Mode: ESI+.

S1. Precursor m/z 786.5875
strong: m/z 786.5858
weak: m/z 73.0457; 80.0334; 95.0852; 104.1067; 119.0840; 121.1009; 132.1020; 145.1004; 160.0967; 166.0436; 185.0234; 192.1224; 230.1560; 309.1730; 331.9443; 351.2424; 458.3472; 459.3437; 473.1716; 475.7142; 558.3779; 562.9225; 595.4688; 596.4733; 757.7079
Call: Best ion formula, uncertain: C47H80NO8+. It comes off at 11.8 min.
Peaks: 786.5858 precursor; 595.4688 C39H63O4+; 558.3779 C33H52NO6+; 459.3437 C29H47O4+; 458.3472 C25H48NO6+; 192.1224 C8H18NO4+; 160.0967 C7H14NO3+; 145.1004 C11H13+; 132.1020 C6H14NO2+; 121.1009 C9H13+; 119.0840 C9H11+; 104.1067 C5H14NO+; 95.0852 C7H11+; 80.0334 CH6NO3+

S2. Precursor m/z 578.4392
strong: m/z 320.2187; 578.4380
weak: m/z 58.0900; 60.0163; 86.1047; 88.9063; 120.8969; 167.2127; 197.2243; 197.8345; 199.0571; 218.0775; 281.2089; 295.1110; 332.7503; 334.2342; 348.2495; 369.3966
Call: Best ion formula, uncertain: C32H61NNaO6+. It comes off at 11.8 min.
Peaks: 578.4380 precursor; 348.2495 C19H35NNaO3+; 334.2342 C18H33NNaO3+; 320.2187 C17H31NNaO3+

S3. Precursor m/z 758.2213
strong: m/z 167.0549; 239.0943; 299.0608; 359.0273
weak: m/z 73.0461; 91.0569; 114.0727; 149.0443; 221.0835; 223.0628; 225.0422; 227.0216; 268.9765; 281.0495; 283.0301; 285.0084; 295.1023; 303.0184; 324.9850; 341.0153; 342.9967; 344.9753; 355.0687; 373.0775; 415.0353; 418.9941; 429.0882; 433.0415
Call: Reads as siloxane background ion. It comes off at 11.8 min.

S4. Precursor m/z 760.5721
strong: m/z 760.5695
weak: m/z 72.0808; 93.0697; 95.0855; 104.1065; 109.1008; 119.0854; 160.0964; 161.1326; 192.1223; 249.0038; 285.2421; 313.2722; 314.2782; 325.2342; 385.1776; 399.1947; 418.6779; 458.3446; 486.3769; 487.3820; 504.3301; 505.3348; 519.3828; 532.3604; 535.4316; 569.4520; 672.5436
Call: Best ion formula, uncertain: C45H78NO8+. A better scan would help confirm this. It comes off at 12.0 min.
Peaks: 760.5695 precursor; 569.4520 C37H61O4+; 535.4316 C33H59O5+; 532.3604 C31H50NO6+; 504.3301 C29H46NO6+; 486.3769 C27H52NO6+; 458.3446 C25H48NO6+; 399.1947 C27H27O3+; 385.1776 C26H25O3+; 313.2722 C19H37O3+; 285.2421 C17H33O3+; 192.1223 C8H18NO4+; 161.1326 C12H17+; 160.0964 C7H14NO3+; 119.0854 C9H11+; 109.1008 C8H13+; 104.1065 C5H14NO+; 95.0855 C7H11+; 93.0697 C7H9+; 72.0808 C4H10N+

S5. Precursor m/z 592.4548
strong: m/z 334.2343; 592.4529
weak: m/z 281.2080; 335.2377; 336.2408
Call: Ion C33H63NNaO6+, likely [M+Na]+ of C33H63NO6; structure open. It comes off at 12.0 min.
Peaks: 592.4529 precursor; 334.2343 C18H33NNaO3+
Structure candidates for C33H63NO6 [M+Na]+, most likely first: CC(C)CCCCCCCCCCC(CC(=O)NCC(=O)O)OC(=O)CC(O)CCCCCCCCCC(C)C (in silico) 12%; COC(=O)CNC(=O)CC(CCCCCCCCCC(C)C)OC(=O)CC(O)CCCCCCCCCC(C)C (in silico) 5%; other 83%

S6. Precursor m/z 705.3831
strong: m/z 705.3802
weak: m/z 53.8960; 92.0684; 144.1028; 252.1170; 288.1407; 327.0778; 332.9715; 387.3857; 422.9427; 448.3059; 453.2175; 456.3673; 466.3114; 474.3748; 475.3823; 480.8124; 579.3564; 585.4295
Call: Best ion formula, uncertain: C36H58NaO12+. A better scan would help confirm this. It comes off at 12.0 min.

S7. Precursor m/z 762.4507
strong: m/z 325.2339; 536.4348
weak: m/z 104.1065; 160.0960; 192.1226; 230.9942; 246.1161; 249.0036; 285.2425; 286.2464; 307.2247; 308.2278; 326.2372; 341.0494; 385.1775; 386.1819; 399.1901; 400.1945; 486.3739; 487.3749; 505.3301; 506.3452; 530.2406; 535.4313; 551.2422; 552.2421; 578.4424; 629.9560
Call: Best ion formula, uncertain: C37H70NaO12S+. What was isolated is the M+1 isotope of that ion. It comes off at 12.1 min.

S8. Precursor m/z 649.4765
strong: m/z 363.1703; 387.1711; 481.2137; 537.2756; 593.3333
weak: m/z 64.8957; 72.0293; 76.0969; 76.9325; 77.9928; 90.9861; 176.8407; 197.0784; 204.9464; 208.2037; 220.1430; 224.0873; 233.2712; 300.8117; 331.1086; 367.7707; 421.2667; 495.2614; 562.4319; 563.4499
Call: Best ion formula, uncertain: C35H66N2NaO7+. A better scan would help confirm this. It comes off at 12.2 min.

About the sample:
Source given for the study: environmental samples
Mass spectrometer: LTQ Orbitrap Elite
Site: Imperial Beach
Method: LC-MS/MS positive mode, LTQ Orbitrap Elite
Latitude and longitude as deposited: 32.58 N, 117.14 W
Extract: PPL solid-phase extraction
Setting: pier ocean water
Material: seawater or river water
Title: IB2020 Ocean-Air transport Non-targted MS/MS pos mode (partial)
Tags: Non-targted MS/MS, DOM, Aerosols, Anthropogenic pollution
